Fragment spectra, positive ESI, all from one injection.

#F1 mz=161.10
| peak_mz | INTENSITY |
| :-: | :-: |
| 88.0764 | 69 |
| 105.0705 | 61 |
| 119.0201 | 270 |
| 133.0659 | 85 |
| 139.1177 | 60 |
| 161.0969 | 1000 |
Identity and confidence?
Not annotated. tR 2393 s.

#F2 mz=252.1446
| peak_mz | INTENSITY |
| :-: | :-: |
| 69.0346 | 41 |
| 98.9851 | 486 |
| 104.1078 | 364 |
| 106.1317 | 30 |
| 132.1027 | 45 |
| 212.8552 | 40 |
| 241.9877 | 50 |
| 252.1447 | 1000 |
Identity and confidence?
Fragments with one fitting formula: 132.1027 C6H14NO2+, 104.1078 C5H14NO+. Often a marker: 104.1078 (choline); isomers are possible. tR 2384 s.

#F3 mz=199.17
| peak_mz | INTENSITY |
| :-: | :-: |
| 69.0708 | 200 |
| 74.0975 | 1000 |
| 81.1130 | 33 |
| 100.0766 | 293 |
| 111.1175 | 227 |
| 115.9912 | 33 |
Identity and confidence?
Fragments with one fitting formula: 111.1175 C8H15+, 69.0708 C5H9+. tR 2377 s.

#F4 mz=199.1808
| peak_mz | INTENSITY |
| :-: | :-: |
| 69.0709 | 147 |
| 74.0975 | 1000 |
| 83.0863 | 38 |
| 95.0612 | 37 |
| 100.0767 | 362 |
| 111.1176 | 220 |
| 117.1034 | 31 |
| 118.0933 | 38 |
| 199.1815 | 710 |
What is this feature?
Fragments with one fitting formula: 111.1176 C8H15+, 100.0767 C5H10NO+. tR 2388 s.

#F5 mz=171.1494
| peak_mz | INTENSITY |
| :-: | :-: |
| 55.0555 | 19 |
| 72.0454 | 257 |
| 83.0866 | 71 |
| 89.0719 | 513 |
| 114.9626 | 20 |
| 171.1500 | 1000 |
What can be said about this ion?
Fragments with one fitting formula: 89.0719 C3H9N2O+, 83.0866 C6H11+. tR 2362 s.

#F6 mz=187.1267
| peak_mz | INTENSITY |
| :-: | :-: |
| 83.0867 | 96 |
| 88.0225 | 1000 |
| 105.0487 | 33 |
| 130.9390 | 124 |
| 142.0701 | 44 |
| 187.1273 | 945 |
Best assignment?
Unknown. tR 2365 s.

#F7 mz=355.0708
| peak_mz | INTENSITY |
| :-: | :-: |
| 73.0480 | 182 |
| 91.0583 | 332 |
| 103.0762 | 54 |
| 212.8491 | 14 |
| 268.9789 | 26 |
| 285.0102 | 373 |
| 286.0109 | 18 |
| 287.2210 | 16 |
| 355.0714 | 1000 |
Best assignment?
Likely siloxane background ion. (p = 0.95). tR 2384 s.

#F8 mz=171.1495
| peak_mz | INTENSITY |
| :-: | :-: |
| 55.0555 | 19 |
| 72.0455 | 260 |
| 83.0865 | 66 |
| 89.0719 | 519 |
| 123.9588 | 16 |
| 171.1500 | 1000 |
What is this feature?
Fragments with one fitting formula: 89.0719 C3H9N2O+, 83.0865 C6H11+. tR 2394 s.

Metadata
Organism: Burkholderia_sp
MS platform: Q Exactive
Study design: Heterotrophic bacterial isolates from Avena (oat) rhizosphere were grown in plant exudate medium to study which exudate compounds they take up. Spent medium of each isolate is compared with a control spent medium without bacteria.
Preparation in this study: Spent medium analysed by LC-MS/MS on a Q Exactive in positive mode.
This injection: strain: URHA0054; method: Q Exactive, positive mode, LC-MS/MS; material: spent medium; treatment: bacterial isolate incubation in plant exudates
Study: Avena isolates exudates uptake
Repository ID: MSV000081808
